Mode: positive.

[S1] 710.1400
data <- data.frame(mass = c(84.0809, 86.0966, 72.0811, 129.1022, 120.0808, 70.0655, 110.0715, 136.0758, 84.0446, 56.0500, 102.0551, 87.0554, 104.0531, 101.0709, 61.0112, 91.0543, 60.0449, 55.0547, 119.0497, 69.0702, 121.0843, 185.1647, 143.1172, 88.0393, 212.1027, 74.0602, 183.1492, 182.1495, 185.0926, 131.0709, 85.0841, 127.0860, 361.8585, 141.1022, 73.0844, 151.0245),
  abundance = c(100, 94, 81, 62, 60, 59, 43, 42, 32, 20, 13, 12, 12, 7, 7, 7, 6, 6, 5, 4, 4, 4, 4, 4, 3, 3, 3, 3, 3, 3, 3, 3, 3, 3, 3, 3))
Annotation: Ranked ion formulas (unconfirmed): C18H36N3O24S+, score 0.10. By mass alone: 136.0758 C8H10NO+, 129.1022 C6H13N2O+, 120.0808 C8H10N+, 110.0715 C5H8N3+, 102.0551 C4H8NO2+, 101.0709 C4H9N2O+, 91.0543 C7H7+, 87.0554 C3H7N2O+, 86.0966 C5H12N+, 84.0809 C5H10N+, 84.0446 C4H6NO+, 72.0811 C4H10N+, 70.0655 C4H8N+, 60.0449 C2H6NO+, 56.0500 C3H6N+, 55.0547 C4H7+. Eluted at 4.7 min.

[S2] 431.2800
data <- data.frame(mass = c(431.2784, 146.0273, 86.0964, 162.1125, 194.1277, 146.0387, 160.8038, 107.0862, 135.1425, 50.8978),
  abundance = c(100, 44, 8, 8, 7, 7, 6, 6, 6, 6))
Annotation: By mass alone: 162.1125 C7H16NO3+, 107.0862 C8H11+, 86.0964 C5H12N+. Eluted at 4.3 min.

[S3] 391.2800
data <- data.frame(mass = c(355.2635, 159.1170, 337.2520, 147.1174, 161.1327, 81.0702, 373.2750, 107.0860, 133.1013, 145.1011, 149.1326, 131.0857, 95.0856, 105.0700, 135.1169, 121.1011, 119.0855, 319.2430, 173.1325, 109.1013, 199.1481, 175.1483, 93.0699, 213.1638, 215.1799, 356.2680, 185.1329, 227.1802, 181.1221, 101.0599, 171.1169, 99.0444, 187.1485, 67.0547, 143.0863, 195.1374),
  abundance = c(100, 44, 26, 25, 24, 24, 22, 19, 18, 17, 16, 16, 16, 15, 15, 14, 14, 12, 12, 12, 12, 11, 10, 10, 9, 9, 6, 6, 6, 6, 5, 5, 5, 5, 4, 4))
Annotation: By mass alone: 173.1325 C13H17+, 171.1169 C13H15+, 161.1327 C12H17+, 159.1170 C12H15+, 149.1326 C11H17+, 147.1174 C11H15+, 145.1011 C11H13+, 135.1169 C10H15+, 133.1013 C10H13+, 131.0857 C10H11+, 121.1011 C9H13+, 119.0855 C9H11+, 109.1013 C8H13+, 107.0860 C8H11+, 105.0700 C8H9+, 101.0599 C5H9O2+, 95.0856 C7H11+, 93.0699 C7H9+, 81.0702 C6H9+. Eluted at 4.4 min.

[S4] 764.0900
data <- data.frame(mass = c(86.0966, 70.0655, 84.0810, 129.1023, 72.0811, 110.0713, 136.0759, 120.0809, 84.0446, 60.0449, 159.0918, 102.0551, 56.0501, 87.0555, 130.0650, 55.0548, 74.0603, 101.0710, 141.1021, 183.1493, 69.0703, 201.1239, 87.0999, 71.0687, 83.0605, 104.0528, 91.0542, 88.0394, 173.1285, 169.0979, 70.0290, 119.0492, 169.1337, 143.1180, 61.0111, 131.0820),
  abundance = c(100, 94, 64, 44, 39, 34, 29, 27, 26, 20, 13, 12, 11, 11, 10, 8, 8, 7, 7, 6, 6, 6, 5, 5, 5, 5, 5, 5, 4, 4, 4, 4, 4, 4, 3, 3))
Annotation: By mass alone: 159.0918 C10H11N2+, 141.1021 C7H13N2O+, 136.0759 C8H10NO+, 130.0650 C9H8N+, 129.1023 C6H13N2O+, 120.0809 C8H10N+, 110.0713 C5H8N3+, 102.0551 C4H8NO2+, 101.0710 C4H9N2O+, 87.0555 C3H7N2O+, 86.0966 C5H12N+, 84.0810 C5H10N+, 84.0446 C4H6NO+, 74.0603 C3H8NO+, 72.0811 C4H10N+, 70.0655 C4H8N+, 69.0703 C5H9+, 60.0449 C2H6NO+, 56.0501 C3H6N+, 55.0548 C4H7+. Eluted at 4.5 min.

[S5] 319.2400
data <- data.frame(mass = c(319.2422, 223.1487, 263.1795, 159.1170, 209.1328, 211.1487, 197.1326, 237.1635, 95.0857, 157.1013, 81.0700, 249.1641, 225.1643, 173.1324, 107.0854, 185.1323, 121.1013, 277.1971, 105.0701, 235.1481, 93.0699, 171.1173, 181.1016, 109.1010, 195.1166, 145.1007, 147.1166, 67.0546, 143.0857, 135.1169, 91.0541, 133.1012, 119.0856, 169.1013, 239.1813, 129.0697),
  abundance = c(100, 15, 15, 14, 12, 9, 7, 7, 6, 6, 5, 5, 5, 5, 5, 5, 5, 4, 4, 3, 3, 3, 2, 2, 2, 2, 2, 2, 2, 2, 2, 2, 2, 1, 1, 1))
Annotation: By mass alone: 173.1324 C13H17+, 171.1173 C13H15+, 169.1013 C13H13+, 159.1170 C12H15+, 157.1013 C12H13+, 147.1166 C11H15+, 145.1007 C11H13+, 143.0857 C11H11+, 135.1169 C10H15+, 133.1012 C10H13+, 129.0697 C10H9+, 121.1013 C9H13+, 119.0856 C9H11+, 109.1010 C8H13+, 107.0854 C8H11+, 105.0701 C8H9+, 95.0857 C7H11+, 93.0699 C7H9+, 91.0541 C7H7+, 81.0700 C6H9+, 67.0546 C5H7+. Eluted at 4.5 min.

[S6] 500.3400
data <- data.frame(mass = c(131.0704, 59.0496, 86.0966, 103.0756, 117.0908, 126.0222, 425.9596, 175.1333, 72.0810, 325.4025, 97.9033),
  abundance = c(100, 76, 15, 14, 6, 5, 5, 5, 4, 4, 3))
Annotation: Ranked ion formulas (unconfirmed): C27H50NO5S+, score 0.66. Assuming C27H50NO5S+: fragment formulas: 175.1333 C9H19O3+, 131.0704 C6H11O3+, 126.0222 C2H8NO3S+, 117.0908 C6H13O2+, 103.0756 C5H11O2+, 86.0966 C5H12N+, 72.0810 C4H10N+, 59.0496 C3H7O+. Eluted at 4.3 min.

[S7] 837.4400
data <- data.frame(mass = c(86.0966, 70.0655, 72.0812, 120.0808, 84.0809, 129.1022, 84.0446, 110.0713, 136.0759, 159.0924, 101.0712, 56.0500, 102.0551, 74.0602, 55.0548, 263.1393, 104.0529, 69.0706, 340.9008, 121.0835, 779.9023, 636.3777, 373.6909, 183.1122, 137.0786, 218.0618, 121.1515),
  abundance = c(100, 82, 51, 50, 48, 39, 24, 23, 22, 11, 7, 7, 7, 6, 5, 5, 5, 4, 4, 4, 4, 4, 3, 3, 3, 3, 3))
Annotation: By mass alone: 136.0759 C8H10NO+, 129.1022 C6H13N2O+, 120.0808 C8H10N+, 110.0713 C5H8N3+, 102.0551 C4H8NO2+, 101.0712 C4H9N2O+, 86.0966 C5H12N+, 84.0809 C5H10N+, 84.0446 C4H6NO+, 74.0602 C3H8NO+, 72.0812 C4H10N+, 70.0655 C4H8N+, 56.0500 C3H6N+, 55.0548 C4H7+. Eluted at 4.3 min.

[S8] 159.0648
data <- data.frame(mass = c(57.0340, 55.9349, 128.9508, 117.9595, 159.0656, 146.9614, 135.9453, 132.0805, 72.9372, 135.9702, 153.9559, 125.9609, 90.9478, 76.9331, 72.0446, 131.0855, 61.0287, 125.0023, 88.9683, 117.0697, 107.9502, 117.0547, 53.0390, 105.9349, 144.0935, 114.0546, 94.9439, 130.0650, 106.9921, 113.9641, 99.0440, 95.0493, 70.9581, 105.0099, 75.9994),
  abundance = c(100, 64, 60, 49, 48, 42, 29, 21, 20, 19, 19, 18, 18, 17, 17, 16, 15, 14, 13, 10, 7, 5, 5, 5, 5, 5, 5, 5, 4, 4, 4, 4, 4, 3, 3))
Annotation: Best ion formula, uncertain: C7H11O4+. Eluted at 4.4 min.

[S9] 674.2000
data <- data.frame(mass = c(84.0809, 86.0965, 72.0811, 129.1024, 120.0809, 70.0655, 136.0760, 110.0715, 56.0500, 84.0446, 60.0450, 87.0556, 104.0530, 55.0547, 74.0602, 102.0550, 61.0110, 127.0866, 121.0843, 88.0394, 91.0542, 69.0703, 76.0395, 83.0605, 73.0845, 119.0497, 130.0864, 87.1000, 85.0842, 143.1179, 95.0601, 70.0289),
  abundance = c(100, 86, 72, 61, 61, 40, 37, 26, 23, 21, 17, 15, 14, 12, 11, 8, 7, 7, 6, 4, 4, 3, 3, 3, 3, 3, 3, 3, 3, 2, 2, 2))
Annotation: By mass alone: 136.0760 C8H10NO+, 129.1024 C6H13N2O+, 127.0866 C6H11N2O+, 120.0809 C8H10N+, 110.0715 C5H8N3+, 102.0550 C4H8NO2+, 87.0556 C3H7N2O+, 86.0965 C5H12N+, 84.0809 C5H10N+, 84.0446 C4H6NO+, 74.0602 C3H8NO+, 72.0811 C4H10N+, 70.0655 C4H8N+, 60.0450 C2H6NO+, 56.0500 C3H6N+, 55.0547 C4H7+. Eluted at 4.5 min.

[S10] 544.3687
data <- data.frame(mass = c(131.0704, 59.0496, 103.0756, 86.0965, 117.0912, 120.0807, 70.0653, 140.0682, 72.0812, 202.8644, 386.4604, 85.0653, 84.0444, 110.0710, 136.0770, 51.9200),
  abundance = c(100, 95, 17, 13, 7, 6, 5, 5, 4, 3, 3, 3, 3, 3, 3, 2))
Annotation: Ranked ion formulas (unconfirmed): C25H54NO11+, score 0.71. Assuming C25H54NO11+: main product ions: 131.0704 C6H11O3+, 117.0912 C6H13O2+, 103.0756 C5H11O2+, 59.0496 C3H7O+. Eluted at 4.3 min.

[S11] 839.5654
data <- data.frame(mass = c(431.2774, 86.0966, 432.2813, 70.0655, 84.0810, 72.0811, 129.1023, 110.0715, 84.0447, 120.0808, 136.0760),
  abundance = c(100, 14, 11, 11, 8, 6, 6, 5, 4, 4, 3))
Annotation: By mass alone: 129.1023 C6H13N2O+, 86.0966 C5H12N+, 84.0810 C5H10N+, 72.0811 C4H10N+, 70.0655 C4H8N+. Eluted at 4.5 min.

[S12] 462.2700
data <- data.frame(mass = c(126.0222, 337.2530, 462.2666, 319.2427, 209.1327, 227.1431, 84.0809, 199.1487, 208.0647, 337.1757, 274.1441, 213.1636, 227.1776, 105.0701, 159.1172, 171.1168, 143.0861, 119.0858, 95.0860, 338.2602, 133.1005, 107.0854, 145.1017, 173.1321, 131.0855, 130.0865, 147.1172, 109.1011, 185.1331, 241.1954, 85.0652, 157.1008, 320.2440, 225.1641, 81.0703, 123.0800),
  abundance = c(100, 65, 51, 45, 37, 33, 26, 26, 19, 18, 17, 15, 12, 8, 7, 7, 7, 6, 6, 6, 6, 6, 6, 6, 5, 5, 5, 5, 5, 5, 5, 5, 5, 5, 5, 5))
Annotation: By mass alone: 173.1321 C13H17+, 171.1168 C13H15+, 159.1172 C12H15+, 147.1172 C11H15+, 145.1017 C11H13+, 143.0861 C11H11+, 131.0855 C10H11+, 130.0865 C6H12NO2+, 119.0858 C9H11+, 109.1011 C8H13+, 107.0854 C8H11+, 105.0701 C8H9+, 95.0860 C7H11+, 85.0652 C5H9O+, 84.0809 C5H10N+. Eluted at 4.6 min.

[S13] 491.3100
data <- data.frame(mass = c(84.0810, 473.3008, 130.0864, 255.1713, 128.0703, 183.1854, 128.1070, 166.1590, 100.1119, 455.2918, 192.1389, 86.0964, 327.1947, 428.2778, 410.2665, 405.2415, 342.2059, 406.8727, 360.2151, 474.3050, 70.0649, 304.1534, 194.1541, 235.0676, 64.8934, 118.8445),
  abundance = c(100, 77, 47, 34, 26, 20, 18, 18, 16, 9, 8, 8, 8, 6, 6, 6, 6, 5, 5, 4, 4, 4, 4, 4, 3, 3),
  label = c("C5H10N+", "C27H41N2O5+ (H2O lost)", "C6H12NO2+", "C13H23N2O3+", "C6H10NO2+", "C11H23N2+", "C7H14NO+", "C11H20N+", "C6H14N+", "C27H39N2O4+ (2 H2O lost)", "C12H18NO+", "C5H12N+", "C21H27O3+", NA, NA, NA, "C21H28NO3+", NA, NA, NA, "C4H8N+", "C17H22NO4+", NA, NA, NA, NA))
Annotation: Best ion formula, uncertain: C27H43N2O6+. Eluted at 4.6 min.

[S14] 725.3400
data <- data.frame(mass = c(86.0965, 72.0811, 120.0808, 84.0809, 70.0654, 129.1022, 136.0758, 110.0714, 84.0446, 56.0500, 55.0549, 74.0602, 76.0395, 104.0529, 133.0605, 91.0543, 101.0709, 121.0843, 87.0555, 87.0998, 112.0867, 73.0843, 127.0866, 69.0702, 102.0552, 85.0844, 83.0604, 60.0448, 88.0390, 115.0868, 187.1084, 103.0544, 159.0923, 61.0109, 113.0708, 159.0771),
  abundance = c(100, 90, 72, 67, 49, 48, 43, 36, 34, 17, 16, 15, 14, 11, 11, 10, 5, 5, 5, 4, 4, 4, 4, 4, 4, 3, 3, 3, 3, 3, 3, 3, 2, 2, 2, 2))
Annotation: By mass alone: 136.0758 C8H10NO+, 129.1022 C6H13N2O+, 120.0808 C8H10N+, 110.0714 C5H8N3+, 101.0709 C4H9N2O+, 91.0543 C7H7+, 86.0965 C5H12N+, 84.0809 C5H10N+, 84.0446 C4H6NO+, 76.0395 C2H6NO2+, 74.0602 C3H8NO+, 72.0811 C4H10N+, 70.0654 C4H8N+, 56.0500 C3H6N+, 55.0549 C4H7+. Eluted at 4.7 min.

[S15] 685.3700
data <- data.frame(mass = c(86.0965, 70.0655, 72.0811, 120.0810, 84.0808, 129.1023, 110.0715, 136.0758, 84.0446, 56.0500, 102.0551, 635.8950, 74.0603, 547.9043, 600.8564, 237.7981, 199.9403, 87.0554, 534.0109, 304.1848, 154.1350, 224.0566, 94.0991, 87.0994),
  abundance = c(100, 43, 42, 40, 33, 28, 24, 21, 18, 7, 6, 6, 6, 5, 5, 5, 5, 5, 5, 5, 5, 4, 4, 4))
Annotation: Ranked ion formulas (unconfirmed): C37H53N2O10+, score 0.11. By mass alone: 136.0758 C8H10NO+, 129.1023 C6H13N2O+, 120.0810 C8H10N+, 110.0715 C5H8N3+, 102.0551 C4H8NO2+, 86.0965 C5H12N+, 84.0808 C5H10N+, 84.0446 C4H6NO+, 74.0603 C3H8NO+, 72.0811 C4H10N+, 70.0655 C4H8N+, 56.0500 C3H6N+. Eluted at 4.3 min.

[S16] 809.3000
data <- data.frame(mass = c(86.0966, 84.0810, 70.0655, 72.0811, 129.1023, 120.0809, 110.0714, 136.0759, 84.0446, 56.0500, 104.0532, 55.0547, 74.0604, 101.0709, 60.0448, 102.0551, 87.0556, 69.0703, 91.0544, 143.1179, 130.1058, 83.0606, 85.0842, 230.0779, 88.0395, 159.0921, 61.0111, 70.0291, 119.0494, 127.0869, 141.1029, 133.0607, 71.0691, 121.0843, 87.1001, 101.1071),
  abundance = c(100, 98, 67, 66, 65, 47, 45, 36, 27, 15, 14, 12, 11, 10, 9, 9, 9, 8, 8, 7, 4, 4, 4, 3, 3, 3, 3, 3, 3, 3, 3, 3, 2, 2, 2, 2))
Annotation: By mass alone: 143.1179 C7H15N2O+, 136.0759 C8H10NO+, 129.1023 C6H13N2O+, 120.0809 C8H10N+, 110.0714 C5H8N3+, 102.0551 C4H8NO2+, 101.0709 C4H9N2O+, 91.0544 C7H7+, 87.0556 C3H7N2O+, 86.0966 C5H12N+, 84.0810 C5H10N+, 84.0446 C4H6NO+, 74.0604 C3H8NO+, 72.0811 C4H10N+, 70.0655 C4H8N+, 69.0703 C5H9+, 60.0448 C2H6NO+, 56.0500 C3H6N+, 55.0547 C4H7+. Eluted at 4.6 min.

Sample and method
Organism or sample type: Mus musculus
Mass spectrometer: Q Exactive
Preparation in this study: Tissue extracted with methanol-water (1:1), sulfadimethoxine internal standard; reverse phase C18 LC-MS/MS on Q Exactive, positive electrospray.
This injection: method: reverse phase C18, positive ESI, Q Exactive; extract: methanol-water (1:1); material: caecum
Project: ABX 3D Mouse Plates 1-16
MassIVE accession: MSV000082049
